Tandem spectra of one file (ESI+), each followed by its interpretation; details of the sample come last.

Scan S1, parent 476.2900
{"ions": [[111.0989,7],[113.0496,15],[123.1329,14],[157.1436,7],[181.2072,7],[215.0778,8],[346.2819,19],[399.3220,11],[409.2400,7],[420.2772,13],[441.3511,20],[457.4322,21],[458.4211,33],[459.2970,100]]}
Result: Best ion formula, uncertain: C29H38N3O3+. A better scan would help confirm this. Some main peaks are unassigned, so the spectrum may be mixed. Observed at 5.3 min.

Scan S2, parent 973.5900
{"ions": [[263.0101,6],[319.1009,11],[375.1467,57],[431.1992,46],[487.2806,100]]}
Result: Best ion formula, uncertain: C58H87O8P2+. A better scan would help confirm this. Observed at 6.1 min.

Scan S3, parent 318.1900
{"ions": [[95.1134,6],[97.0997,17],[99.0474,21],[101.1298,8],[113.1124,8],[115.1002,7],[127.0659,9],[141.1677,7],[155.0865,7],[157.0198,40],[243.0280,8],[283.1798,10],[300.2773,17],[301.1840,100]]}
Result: Composition C15H28NO6+; not identified further. A better scan would help confirm this. Some main peaks are unassigned, so the spectrum may be mixed. Observed at 8.5 min.

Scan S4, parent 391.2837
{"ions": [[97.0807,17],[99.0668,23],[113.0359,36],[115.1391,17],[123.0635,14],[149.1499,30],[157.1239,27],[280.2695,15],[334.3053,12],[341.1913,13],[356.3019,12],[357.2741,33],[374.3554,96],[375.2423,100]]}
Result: Composition C24H39O4+; not identified further. A better scan would help confirm this. Some main peaks are unassigned, so the spectrum may be mixed. Observed at 8.8 min.

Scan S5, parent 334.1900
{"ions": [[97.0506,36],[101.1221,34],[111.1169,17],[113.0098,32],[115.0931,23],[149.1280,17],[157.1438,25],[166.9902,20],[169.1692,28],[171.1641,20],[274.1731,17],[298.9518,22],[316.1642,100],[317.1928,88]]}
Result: Fragments with one fitting formula: 149.1280 C6H17N2O2+, 111.1169 C8H15+, 97.0506 C3H5N4+. Observed at 10.2 min.

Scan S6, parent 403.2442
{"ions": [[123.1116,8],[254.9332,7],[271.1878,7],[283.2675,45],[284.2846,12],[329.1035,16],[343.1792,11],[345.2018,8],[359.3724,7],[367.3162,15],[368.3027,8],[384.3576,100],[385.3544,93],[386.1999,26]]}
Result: Best ion formula, uncertain: C19H35N2O7+. This ion alone may not settle the call. Some main peaks are unassigned, so the spectrum may be mixed. Observed at 11.3 min.

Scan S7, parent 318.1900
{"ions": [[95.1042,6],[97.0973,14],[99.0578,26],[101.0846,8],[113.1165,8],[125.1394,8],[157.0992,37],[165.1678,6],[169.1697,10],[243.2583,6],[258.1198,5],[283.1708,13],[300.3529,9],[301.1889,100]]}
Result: Composition C15H28NO6+; not identified further. A better scan would help confirm this. Observed at 11.8 min.

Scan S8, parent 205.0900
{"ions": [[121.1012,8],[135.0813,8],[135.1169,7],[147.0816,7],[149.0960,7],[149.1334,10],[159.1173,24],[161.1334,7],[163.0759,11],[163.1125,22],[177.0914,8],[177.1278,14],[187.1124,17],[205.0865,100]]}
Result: No annotation. Observed at 12.2 min.

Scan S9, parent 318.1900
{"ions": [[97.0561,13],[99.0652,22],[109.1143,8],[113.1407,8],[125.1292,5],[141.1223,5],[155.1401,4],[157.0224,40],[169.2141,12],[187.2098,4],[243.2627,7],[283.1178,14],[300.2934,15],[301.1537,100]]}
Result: Composition C15H28NO6+; not identified further. A better scan would help confirm this. Observed at 12.8 min.

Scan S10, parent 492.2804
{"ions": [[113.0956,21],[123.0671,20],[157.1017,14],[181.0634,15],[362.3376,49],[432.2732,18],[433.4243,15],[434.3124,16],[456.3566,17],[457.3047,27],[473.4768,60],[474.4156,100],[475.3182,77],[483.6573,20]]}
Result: Fragments with one fitting formula: 157.1017 C12H13+. Observed at 12.8 min.

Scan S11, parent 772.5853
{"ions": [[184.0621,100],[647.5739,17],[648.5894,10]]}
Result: Best ion formula, uncertain: C43H83NO8P+. A better scan would help confirm this. Observed at 19.8 min.

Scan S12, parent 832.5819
{"ions": [[146.9822,45,"C2H5NaO4P+"],[341.3062,8,"C21H41O3+"],[489.2389,5,"C25H39NaO6P+"],[627.5364,16,"C41H71O4+"],[649.5184,100],[773.5107,13,"C43H75NaO8P+ loss of C3H9N"]]}
Result: A weak lead: PC 38:4, C46H84NO8P, [M+Na]+. Observed at 21.0 min.

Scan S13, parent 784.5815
{"ions": [[146.9820,100,"C2H5NaO4P+"],[184.0739,5],[441.2379,5,"C21H39NaO6P+"],[579.5352,56],[601.5176,59],[725.5103,22,"C39H75NaO8P+ loss of C3H9N"],[784.5846,9,"C42H84NNaO8P+ (precursor)"]]}
Result: Best ion formula, uncertain: C42H84NNaO8P+. Likely class: Glycerophospholipids. Observed at 22.1 min.

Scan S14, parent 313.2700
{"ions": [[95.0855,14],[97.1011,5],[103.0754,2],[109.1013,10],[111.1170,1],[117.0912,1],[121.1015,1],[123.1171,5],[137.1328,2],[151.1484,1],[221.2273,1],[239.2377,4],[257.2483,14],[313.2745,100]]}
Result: Fragments with one fitting formula: 111.1170 C8H15+, 109.1013 C8H13+, 103.0754 C5H11O2+, 97.1011 C7H13+, 95.0855 C7H11+. Observed at 22.4 min.

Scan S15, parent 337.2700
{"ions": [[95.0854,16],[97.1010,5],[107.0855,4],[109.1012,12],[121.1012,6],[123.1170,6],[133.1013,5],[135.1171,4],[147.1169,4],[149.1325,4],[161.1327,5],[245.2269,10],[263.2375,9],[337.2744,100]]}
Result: Fragments with one fitting formula: 135.1171 C10H15+, 133.1013 C10H13+, 123.1170 C9H15+, 121.1012 C9H13+, 109.1012 C8H13+, 107.0855 C8H11+, 97.1010 C7H13+, 95.0854 C7H11+. Observed at 22.8 min.

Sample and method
Sample origin: Homo sapiens
Mass spectrometer: LTQ Orbitrap Velos
Preparation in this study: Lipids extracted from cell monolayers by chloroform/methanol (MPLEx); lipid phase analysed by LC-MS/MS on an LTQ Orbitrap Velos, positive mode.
Sample metadata: extract: chloroform/methanol lipid phase (MPLEx); treatment: Ebola virus infection; method: lipidomics LC-MS/MS positive mode, LTQ Orbitrap Velos; time: 48 h; material: hepatocarcinoma cell line cells
Data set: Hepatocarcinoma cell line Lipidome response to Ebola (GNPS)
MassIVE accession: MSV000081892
